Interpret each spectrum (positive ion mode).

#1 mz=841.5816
(207.1460 9)
(227.1442 9)
(259.1656 12) <C17H23O2+>
(285.1826 16) <C19H25O2+>
(317.2200 10)
(325.2081 8)
(335.2317 59) <C24H31O+>
(336.2317 13)
(353.2480 28)
(354.2415 11)
(367.2578 100) <C25H35O2+>
(368.2658 36)
(371.2596 17)
(385.2688 54) <C25H37O3+>
(403.2818 94) <C25H39O4+>
(404.2795 21)
(425.2205 10) <C33H29+>
(510.2337 8)
Interpretation: Best ion formula, uncertain: C50H81O10+. A better scan would help confirm this. RT = 5.8 min

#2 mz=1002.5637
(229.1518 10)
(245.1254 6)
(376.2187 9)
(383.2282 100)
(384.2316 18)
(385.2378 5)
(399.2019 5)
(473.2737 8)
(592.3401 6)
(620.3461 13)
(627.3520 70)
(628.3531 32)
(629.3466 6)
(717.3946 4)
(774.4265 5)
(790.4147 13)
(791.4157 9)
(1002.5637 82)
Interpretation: Ion C52H76N9O11+, likely [M+H]+ of C52H75N9O11; structure open. RT = 4.4 min

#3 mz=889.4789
(181.0981 4) <C14H13+>
(217.1336 7) <C13H17N2O+>
(227.1772 5) <C17H23+>
(229.1551 21)
(230.1554 6)
(245.1310 8)
(263.1387 10)
(292.1263 5)
(360.1928 8)
(383.2278 100)
(384.2302 28)
(399.2054 6)
(507.2577 5)
(627.3445 33)
(628.3499 17)
(629.3435 5)
(661.3362 5)
(889.4853 21) <C46H65N8O10+ (precursor)>
Interpretation: Tentatively CCC(C)C(NC(=O)C1CCCN1C(=O)CNC(=O)C1CCCN1C(=O)C(Cc1ccccc1)NC(=O)C1CCCN1C(=O)C(Cc1ccc(O)cc1)NC(=O)C(N)C(C)C)C(=O)O or a related isomer (C46H64N8O10, [M+H]+). RT = 4.3 min.
Chance of each structure for C46H64N8O10 [M+H]+: CCC(C)C(NC(=O)C1CCCN1C(=O)CNC(=O)C1CCCN1C(=O)C(Cc1ccccc1)NC(=O)C1CCCN1C(=O)C(Cc1ccc(O)cc1)NC(=O)C(N)C(C)C)C(=O)O, p=0.38; something else, p=0.62

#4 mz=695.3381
(120.0802 23) <C8H10N+>
(129.1002 17) <C6H13N2O+>
(169.1320 31) <C9H17N2O+>
(197.1307 18) <C15H17+>
(213.1200 23)
(217.1308 48) <C13H17N2O+>
(223.1070 24) <C11H15N2O3+>
(227.1013 85)
(230.1174 19) <C14H16NO2+>
(245.1225 46) <C9H17N4O4+>
(258.1114 25) <C15H16NO3+>
(326.1721 53)
(374.1714 100)
(375.1809 26)
(376.1786 17)
(445.2355 39)
(473.2420 45)
(548.2747 18) <C31H38N3O6+>
Interpretation: Ion C35H47N6O9+, likely [M+H]+ of C35H46N6O9; structure open. A better scan would help confirm this. RT = 4.0 min.
Chance of each structure for C35H46N6O9 [M+H]+: CC(C)C(NC(=O)C(CCC(=O)O)NC(=O)C1CCCN1C(=O)C(N)Cc1ccccc1)C(=O)NC(Cc1ccccc1)C(=O)NCC(=O)O (in silico), p=0.18; something else, p=0.82

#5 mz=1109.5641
(227.1048 6) <C15H15O2+>
(245.1084 6)
(322.1779 5)
(326.1697 6)
(534.2942 4)
(548.2685 49)
(549.2696 23)
(562.3017 13)
(570.2921 7)
(788.3965 7)
(792.3904 33)
(793.3937 23)
(794.3937 7)
(863.4290 11)
(864.4276 4)
(887.4582 15)
(888.4678 9)
(1109.5560 100) <C57H77N10O13+ (precursor)>
Interpretation: Best ion formula, uncertain: C57H77N10O13+. RT = 4.6 min.
Chance of each structure for C57H76N10O13 [M+H]+: CC(NC(=O)C(NC(=O)C(N)Cc1ccccc1)C(C)C)C(=O)N1CCCC1C(=O)NC(Cc1ccccc1)C(=O)N1CCCC1C(=O)NC(CCC(=O)O)C(=O)NC(C(=O)NC(Cc1ccccc1)C(=O)NCC(=O)O)C(C)C, p=0.14; something else, p=0.86

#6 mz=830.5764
(245.1526 3)
(271.1672 7) <C18H23O2+>
(335.2348 15) <C24H31O+>
(336.2376 5)
(353.2462 96) <C24H33O2+>
(354.2497 25)
(355.2515 4)
(371.2576 40)
(372.2600 11)
(389.2676 100) <C24H37O4+>
(390.2708 26)
(391.2721 4)
(407.2778 12) <C24H39O5+>
(408.2828 3)
(424.3034 71) <C24H42NO5+>
(425.3075 17)
(429.2606 17) <C26H37O5+>
(447.2704 4) <C26H39O6+>
Interpretation: Tentatively 3-alpha-7-beta-12-keto, CC(CCC(=O)O)C1CCC2C3C(O)CC4CC(O)CCC4(C)C3CC(=O)C12C (C24H38O5, [2M+NH4]+). This ion alone may not settle the call. RT = 5.1 min

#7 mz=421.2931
(145.0987 56) <C11H13+>
(157.0970 47)
(169.0992 49) <C13H13+>
(183.1160 47) <C14H15+>
(185.1290 58)
(197.1319 72) <C15H17+>
(199.1481 49) <C15H19+>
(209.1306 49) <C16H17+>
(223.1454 34) <C17H19+>
(225.1619 36) <C17H21+>
(227.1398 90) <C16H19O+>
(235.1462 65)
(236.1537 38)
(237.1620 37)
(253.1572 36)
(317.2217 44) <C24H29+>
(335.2382 100)
(367.2623 39) <C25H35O2+>
Interpretation: Best ion formula, uncertain: C25H41O5+. RT = 5.8 min.
Chance of each structure for C25H40O5 [M+H]+: COC(=O)CCC(C)C1CCC2C3C(=O)CC4CC(O)CCC4(C)C3CC(O)C12C, p=0.53; something else, p=0.47

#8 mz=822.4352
(120.0817 7)
(201.1211 26) <C9H17N2O3+>
(202.1219 7)
(217.1303 26)
(218.1326 8)
(229.1517 12) <C11H21N2O3+>
(245.1261 80) <C14H17N2O2+>
(246.1267 11)
(263.1344 9)
(300.1872 51)
(360.1884 100)
(361.1918 24)
(408.1847 15)
(435.2606 7)
(463.2484 11)
(523.2520 20)
(707.3647 10)
(822.4401 11) <C42H60N7O10+ (precursor)>
Interpretation: Ion C42H60N7O10+, likely [M+H]+ of C42H59N7O10; structure open. RT = 4.2 min.
Chance of each structure for C42H59N7O10 [M+H]+: CC(C)CC(NC(=O)C(N)CO)C(=O)NC(C(=O)NC(Cc1ccc(O)cc1)C(=O)N1CCCC1C(=O)NC(Cc1ccccc1)C(=O)N1CCCC1C(=O)O)C(C)C (in silico), p=0.11; CCC(C)C(NC(=O)C(N)CO)C(=O)NC(C(=O)NC(Cc1ccc(O)cc1)C(=O)N1CCCC1C(=O)NC(Cc1ccccc1)C(=O)N1CCCC1C(=O)O)C(C)C (in silico), p=0.04; something else, p=0.85

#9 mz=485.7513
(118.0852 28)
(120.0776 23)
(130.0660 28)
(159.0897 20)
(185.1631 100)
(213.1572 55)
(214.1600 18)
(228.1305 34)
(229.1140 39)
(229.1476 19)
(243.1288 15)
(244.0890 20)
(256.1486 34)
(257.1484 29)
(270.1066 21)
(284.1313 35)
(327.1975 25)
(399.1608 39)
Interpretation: Fragments with one fitting formula: 118.0852 C5H12NO2+. RT = 4.0 min

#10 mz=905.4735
(217.1321 10) <C13H17N2O+>
(227.1004 13)
(245.1250 8)
(247.1348 8)
(316.1628 7) <C17H22N3O3+>
(318.1789 9) <C17H24N3O3+>
(344.1790 100)
(345.1833 22)
(415.2289 7)
(471.2271 6)
(491.2434 7)
(534.3058 9)
(562.2995 20)
(588.2994 84)
(589.3022 23)
(659.3340 25)
(660.3447 12)
(905.4692 30) <C46H65N8O11+ (precursor)>
Interpretation: Tentatively CC(NC(=O)C(NC(=O)C(N)Cc1ccccc1)C(C)C)C(=O)N1CCCC1C(=O)NC(Cc1ccccc1)C(=O)N1CCCC1C(=O)NC(CCC(=O)O)C(=O)NC(C(=O)O)C(C)C or a related isomer (C46H64N8O11, [M+H]+). RT = 4.2 min.
Chance of each structure for C46H64N8O11 [M+H]+: CC(NC(=O)C(NC(=O)C(N)Cc1ccccc1)C(C)C)C(=O)N1CCCC1C(=O)NC(Cc1ccccc1)C(=O)N1CCCC1C(=O)NC(CCC(=O)O)C(=O)NC(C(=O)O)C(C)C, p=0.65; something else, p=0.35

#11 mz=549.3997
(115.0872 6) <C5H11N2O+>
(129.0596 3)
(157.1064 3) <C6H13N4O+>
(158.0913 8) <C6H12N3O2+>
(175.1160 14) <C6H15N4O2+>
(177.1274 3) <C12H17O+>
(179.0691 3) <C10H11O3+>
(201.1280 3) <C14H17O+>
(211.1442 4)
(220.0983 3)
(309.0984 3)
(321.2498 3)
(337.0971 3)
(339.2714 8) <C18H35N4O2+>
(496.3517 7) <C30H46N3O3+>
(531.3936 9)
(532.3890 3)
(549.4014 100) <C30H53N4O5+ (precursor)>
Interpretation: Likely Arg-UDCA, CC(CCC(=O)NC(CCCNC(=N)N)C(=O)O)C1CCC2C3C(O)CC4CC(O)CCC4(C)C3CCC12C or a close isomer (C30H52N4O5, [M+H]+). RT = 5.1 min.
Chance of each structure for C30H52N4O5 [M+H]+: Arg-UDCA, CC(CCC(=O)NC(CCCNC(=N)N)C(=O)O)C1CCC2C3C(O)CC4CC(O)CCC4(C)C3CCC12C, p=0.20; Arg-DCA, CC(CCC(=O)NC(CCCNC(=N)N)C(=O)O)C1CCC2C3CCC4CC(O)CCC4(C)C3CC(O)C12C, p=0.09; something else, p=0.71

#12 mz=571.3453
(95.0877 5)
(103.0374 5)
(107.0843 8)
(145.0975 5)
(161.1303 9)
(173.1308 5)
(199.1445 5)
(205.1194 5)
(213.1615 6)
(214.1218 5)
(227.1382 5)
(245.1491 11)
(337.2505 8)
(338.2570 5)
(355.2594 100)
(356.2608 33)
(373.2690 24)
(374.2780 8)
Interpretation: Ion C30H51O10+, likely [M+H]+ of C30H50O10; structure open. Much of the strong signal is not assigned to this ion. RT = 5.0 min

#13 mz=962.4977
(245.1267 10) <C14H17N2O2+>
(268.1648 8)
(322.1804 7)
(326.1697 19)
(415.2312 11)
(471.2229 13)
(548.2679 82)
(549.2739 21)
(550.2716 7)
(570.2872 15)
(571.2892 7)
(740.3946 33)
(741.3875 12)
(792.3896 62)
(793.3927 43)
(794.3964 9)
(887.4550 7) <C46H63N8O10+>
(962.4968 100) <C48H68N9O12+ (precursor)>
Interpretation: Ion C48H68N9O12+, likely [M+H]+ of C48H67N9O12; structure open. RT = 4.3 min.
Chance of each structure for C48H67N9O12 [M+H]+: CC(NC(=O)C(N)C(C)C)C(=O)N1CCCC1C(=O)NC(Cc1ccccc1)C(=O)N1CCCC1C(=O)NC(CCC(=O)O)C(=O)NC(C(=O)NC(Cc1ccccc1)C(=O)NCC(=O)O)C(C)C (in silico), p=0.14; something else, p=0.86

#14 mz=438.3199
(145.0984 38) <C11H13+>
(157.1023 28)
(183.1152 53) <C14H15+>
(185.1297 29) <C14H17+>
(199.1498 34)
(209.1319 44) <C16H17+>
(211.1469 28) <C16H19+>
(227.1409 52) <C16H19O+>
(235.1462 58) <C18H19+>
(253.1588 36)
(267.1715 34)
(311.2033 36)
(317.2233 45)
(318.2275 27) <C16H32NO5+>
(335.2352 89) <C24H31O+>
(336.2364 33)
(353.2461 55) <C24H33O2+>
(367.2614 100) <C25H35O2+>
Interpretation: Best ion formula, uncertain: C25H44NO5+. A better scan would help confirm this. RT = 5.8 min

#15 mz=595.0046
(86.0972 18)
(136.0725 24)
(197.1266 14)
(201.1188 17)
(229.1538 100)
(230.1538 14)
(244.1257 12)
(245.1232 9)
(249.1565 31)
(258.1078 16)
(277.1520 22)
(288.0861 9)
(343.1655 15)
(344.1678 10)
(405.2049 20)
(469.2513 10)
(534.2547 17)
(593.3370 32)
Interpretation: Fragments with one fitting formula: 86.0972 C5H12N+. RT = 4.4 min

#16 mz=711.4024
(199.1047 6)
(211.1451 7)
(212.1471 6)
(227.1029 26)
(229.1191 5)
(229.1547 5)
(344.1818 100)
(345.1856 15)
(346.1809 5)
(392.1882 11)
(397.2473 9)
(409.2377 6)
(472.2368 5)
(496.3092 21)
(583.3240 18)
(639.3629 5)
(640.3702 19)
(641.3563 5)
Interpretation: Not annotated. RT = 4.5 min

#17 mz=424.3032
(143.0836 20) <C11H11+>
(145.0986 23) <C11H13+>
(185.1303 20) <C14H17+>
(197.1309 20) <C15H17+>
(209.1300 24) <C16H17+>
(225.1613 21) <C17H21+>
(227.1425 28) <C16H19O+>
(235.1444 29)
(245.1514 34)
(253.1570 33)
(271.1670 28)
(297.1831 29)
(317.2242 22)
(335.2350 74) <C24H31O+>
(336.2396 19)
(353.2452 100) <C24H33O2+>
(354.2475 33)
(371.2564 28) <C24H35O3+>
Interpretation: Tentatively 7-Ketodeoxycholic acid, CC(CCC(=O)O)C1CCC2C3C(=O)CC4CC(O)CCC4(C)C3CC(O)C12C (C24H38O5, [M+NH4]+). RT = 5.1 min.
Chance of each structure for C24H38O5 [M+NH4]+: 7-Ketodeoxycholic acid, CC(CCC(=O)O)C1CCC2C3C(=O)CC4CC(O)CCC4(C)C3CC(O)C12C, p=0.64; something else, p=0.36

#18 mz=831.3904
(136.0755 8) <C8H10NO+>
(199.1073 6) <C9H15N2O3+>
(227.1017 23)
(229.1549 3)
(243.1350 6)
(261.1318 4)
(283.1426 9) <C17H19N2O2+>
(311.1376 22)
(312.1403 4)
(358.1966 100)
(359.1995 21)
(392.1945 4)
(474.2015 5)
(521.2592 18)
(522.2629 5)
(831.3918 5) <C43H55N6O11+ (precursor)>
Interpretation: Tentatively CC(C)CC(NC(=O)C(CCC(=O)O)NC(=O)C1CCCN1C(=O)C(Cc1ccc(O)cc1)NC(=O)C(Cc1ccccc1)NC(=O)C(N)Cc1ccc(O)cc1)C(=O)O or a related isomer (C43H54N6O11, [M+H]+). RT = 4.2 min.
Chance of each structure for C43H54N6O11 [M+H]+: CC(C)CC(NC(=O)C(CCC(=O)O)NC(=O)C1CCCN1C(=O)C(Cc1ccc(O)cc1)NC(=O)C(Cc1ccccc1)NC(=O)C(N)Cc1ccc(O)cc1)C(=O)O, p=0.38; something else, p=0.62

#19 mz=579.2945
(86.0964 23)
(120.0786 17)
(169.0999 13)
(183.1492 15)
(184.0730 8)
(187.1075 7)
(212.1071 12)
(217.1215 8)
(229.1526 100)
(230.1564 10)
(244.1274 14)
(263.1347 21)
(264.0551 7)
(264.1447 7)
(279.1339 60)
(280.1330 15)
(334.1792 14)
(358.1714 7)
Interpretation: Fragments with one fitting formula: 86.0964 C5H12N+. RT = 4.0 min

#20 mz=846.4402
(119.0850 100) <C9H11+>
(135.0809 28) <C9H11O+>
(136.0774 9)
(145.0928 8)
(147.0623 11)
(175.0335 6)
(204.0854 7) <C8H14NO5+>
(281.1288 16) <C22H17+>
(282.1399 7)
(295.1160 8) <C15H19O6+>
(310.1277 7) <C15H20NO6+>
(369.1807 6) <C26H25O2+>
(415.2122 80)
(416.2131 21)
(437.1871 88) <C33H25O+>
(438.2062 8)
(439.2017 6) <C33H27O+>
(453.1548 7)
Interpretation: Best ion formula, uncertain: C48H64NO12+. This ion alone may not settle the call. RT = 6.1 min

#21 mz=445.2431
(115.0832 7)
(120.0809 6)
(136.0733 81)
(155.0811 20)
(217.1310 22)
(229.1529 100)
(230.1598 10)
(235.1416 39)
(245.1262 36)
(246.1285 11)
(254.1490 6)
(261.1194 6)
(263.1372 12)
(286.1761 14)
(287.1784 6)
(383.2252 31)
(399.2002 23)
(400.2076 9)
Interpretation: Losses from the precursor: C2H6O to 399.2002. Formula candidates: C23H33N4O5+ 0.10. RT = 4.3 min

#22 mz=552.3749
(98.0577 4)
(120.0819 7)
(136.0718 8)
(147.0808 5) <C10H11O+>
(183.1487 45) <C10H19N2O+>
(184.1553 4) <C8H18N5+>
(211.1455 50) <C16H19+>
(217.1324 5) <C13H17N2O+>
(229.1537 100) <C11H21N2O3+>
(230.1590 8)
(231.0966 9) <C9H15N2O5+>
(245.1313 5) <C19H17+>
(300.1768 4)
(306.2180 6) <C17H28N3O2+>
(324.2287 13) <C17H30N3O3+>
(337.2137 5)
(342.2516 5) <C21H32N3O+>
(552.3721 8) <C28H50N5O6+ (precursor)>
Interpretation: Ion C28H50N5O6+, likely [M+H]+ of C28H49N5O6; structure open. Class: Carboxylic acids and derivatives. RT = 4.2 min.
Chance of each structure for C28H49N5O6 [M+H]+: CCC(C)C(N)C(=O)N1CCCC1C(=O)NC(C(=O)N1CCCC1C(=O)NC(C(=O)O)C(C)CC)C(C)CC (in silico), p=0.16; CC(C)CC(N)C(=O)N1CCCC1C(=O)NC(CC(C)C)C(=O)N1CCCC1C(=O)NC(CC(C)C)C(=O)O, p=0.05; something else, p=0.79

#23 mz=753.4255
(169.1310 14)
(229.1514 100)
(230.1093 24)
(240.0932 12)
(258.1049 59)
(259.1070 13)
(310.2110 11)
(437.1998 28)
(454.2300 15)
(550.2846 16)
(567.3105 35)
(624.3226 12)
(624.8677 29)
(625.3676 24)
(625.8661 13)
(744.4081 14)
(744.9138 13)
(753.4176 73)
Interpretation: No confident match or formula. RT = 4.2 min

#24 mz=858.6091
(195.0997 9) <C11H15O3+>
(267.1149 8) <C21H15+>
(285.1810 12) <C19H25O2+>
(335.2346 44) <C24H31O+>
(336.2310 9) <C23H30NO+>
(367.2613 50) <C25H35O2+>
(368.2599 11) <C17H38NO7+>
(385.2726 18) <C25H37O3+>
(386.2795 14) <C28H36N+>
(403.2822 100) <C25H39O4+>
(404.2853 37)
(405.2831 7) <C21H41O7+>
(421.2842 14) <C32H37+>
(422.2883 7)
(437.1750 10)
(438.3191 27) <C25H44NO5+>
(443.2693 17) <C34H35+>
(461.2904 8)
Interpretation: Best ion formula, uncertain: C50H84NO10+. This ion alone may not settle the call. RT = 5.8 min

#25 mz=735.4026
(116.0717 14)
(136.0735 17)
(185.0923 13) <C8H13N2O3+>
(185.1639 18) <C10H21N2O+>
(195.1146 12) <C15H15+>
(213.1216 24) <C10H17N2O3+>
(213.1568 21)
(214.1574 12) <C15H20N+>
(217.1312 38) <C13H17N2O+>
(244.1280 11) <C10H18N3O4+>
(245.1252 100)
(246.1301 20)
(261.1207 16) <C14H17N2O3+>
(263.1349 29)
(360.1887 57)
(376.2202 16)
(408.1818 12)
(523.2469 40)
Interpretation: Tentatively CC(C)CC(N)C(=O)NC(C(=O)NC(Cc1ccc(O)cc1)C(=O)N1CCCC1C(=O)NC(Cc1ccccc1)C(=O)N1CCCC1C(=O)O)C(C)C or a related isomer (C39H54N6O8, [M+H]+). RT = 4.2 min.
Chance of each structure for C39H54N6O8 [M+H]+: CC(C)CC(N)C(=O)NC(C(=O)NC(Cc1ccc(O)cc1)C(=O)N1CCCC1C(=O)NC(Cc1ccccc1)C(=O)N1CCCC1C(=O)O)C(C)C, p=0.38; CCC(C)C(NC(=O)C(N)C(C)C)C(=O)NC(Cc1ccc(O)cc1)C(=O)N1CCCC1C(=O)NC(Cc1ccccc1)C(=O)N1CCCC1C(=O)O (in silico), p=0.03; something else, p=0.59

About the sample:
Organism: Mus musculus
Acquired on: maXis
Preparation in this study: Fecal cultures exposed to bile acid conjugates, extracted, and analysed by LC-MS/MS on a Bruker maXis qTOF.
Sample: dose: 50 uM; treatment: Tyr-conjugated bile acid; method: LC-MS maXis; material: fecal culture
Dataset: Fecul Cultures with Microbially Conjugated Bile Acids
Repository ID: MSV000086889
